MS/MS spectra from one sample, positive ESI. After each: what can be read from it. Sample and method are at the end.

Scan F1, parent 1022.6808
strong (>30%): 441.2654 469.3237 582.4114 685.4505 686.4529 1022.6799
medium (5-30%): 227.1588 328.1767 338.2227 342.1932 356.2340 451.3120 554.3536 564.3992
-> Tentative composition C52H92N7O13+. The call may need more than this one scan. RT 6.1 min.
Structure candidates for C52H91N7O13 [M+H]+, most likely first: Surfactin B, CC(C)CCCCCCCCC1CC(=O)NC(CCC(=O)O)C(=O)NC(CC(C)C)C(=O)NC(CC(C)C)C(=O)NC(C(C)C)C(=O)NC(CC(=O)O)C(=O)NC(CC(C)C)C(=O)NC(CC(C)C)C(=O)O1, p=0.11; CCC(C)C1NC(=O)C(CC(C)C)NC(=O)C(CC(=O)O)NC(=O)C(C(C)C)NC(=O)C(CC(C)C)NC(=O)C(CC(C)C)NC(=O)C(CCC(=O)O)NC(=O)CC(CCCCCCCCC(C)C)OC1=O, p=0.07; Surfactin, CCCCCCCCCCCC1CC(=O)NC(CCC(=O)O)C(=O)NC(CC(C)C)C(=O)NC(CC(C)C)C(=O)NC(C(C)C)C(=O)NC(CC(=O)O)C(=O)NC(CC(C)C)C(=O)NC(CC(C)C)C(=O)O1, p=0.03; other, p=0.79
Fragment ions: 328.1767 C17H22N5O2+; 338.2227 C21H28N3O+; 342.1932 C18H24N5O2+; 356.2340 C21H30N3O2+; 469.3237 C20H45N4O8+; 1022.6799 C52H92N7O13+ precursor

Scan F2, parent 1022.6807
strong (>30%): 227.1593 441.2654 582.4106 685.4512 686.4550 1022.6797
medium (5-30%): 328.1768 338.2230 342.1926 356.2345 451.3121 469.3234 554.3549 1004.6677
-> Tentative composition C52H92N7O13+. The call may need more than this one scan. RT 6.2 min.
Structure candidates for C52H91N7O13 [M+H]+, most likely first: Surfactin B, CC(C)CCCCCCCCC1CC(=O)NC(CCC(=O)O)C(=O)NC(CC(C)C)C(=O)NC(CC(C)C)C(=O)NC(C(C)C)C(=O)NC(CC(=O)O)C(=O)NC(CC(C)C)C(=O)NC(CC(C)C)C(=O)O1, p=0.09; CCC(C)C1NC(=O)C(CC(C)C)NC(=O)C(CC(=O)O)NC(=O)C(C(C)C)NC(=O)C(CC(C)C)NC(=O)C(CC(C)C)NC(=O)C(CCC(=O)O)NC(=O)CC(CCCCCCCCC(C)C)OC1=O, p=0.06; Surfactin, CCCCCCCCCCCC1CC(=O)NC(CCC(=O)O)C(=O)NC(CC(C)C)C(=O)NC(CC(C)C)C(=O)NC(C(C)C)C(=O)NC(CC(=O)O)C(=O)NC(CC(C)C)C(=O)NC(CC(C)C)C(=O)O1, p=0.03; other, p=0.82
Fragment ions: 328.1768 C17H22N5O2+; 338.2230 C21H28N3O+; 342.1926 C18H24N5O2+; 469.3234 C20H45N4O8+; 1004.6677 C52H90N7O12+ (loss of H2O); 1022.6797 C52H92N7O13+ precursor

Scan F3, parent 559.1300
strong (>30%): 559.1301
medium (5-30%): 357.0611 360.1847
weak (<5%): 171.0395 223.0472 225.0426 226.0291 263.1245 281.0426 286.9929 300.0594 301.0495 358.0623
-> Tentative composition C26H25ClN6NaO3S+. A better scan would help confirm this. RT 6.2 min.
Structure candidates for C26H25ClN6O3S [M+Na]+, most likely first: N#CCCN(C1CCCC1)S(=O)(=O)c1ccc(Nc2ncc3c(n2)-c2ccc(Cl)cc2NC(=O)C3)cc1, p=0.08; [C-]#[N+]CCN(C1CCCC1)S(=O)(=O)c1ccc(Nc2ncc3c(n2)-c2ccc(Cl)cc2NC(=O)C3)cc1, p=0.03; other, p=0.89

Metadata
Species: Micrococcus sp.
Acquired on: impact HD
Extract: SPE HLB, 100% MeOH elution
Medium: TSB
Setting: human skin isolate
Material: culture extract of skin isolate
Title: Human Skin Microbiome Isolates
MassIVE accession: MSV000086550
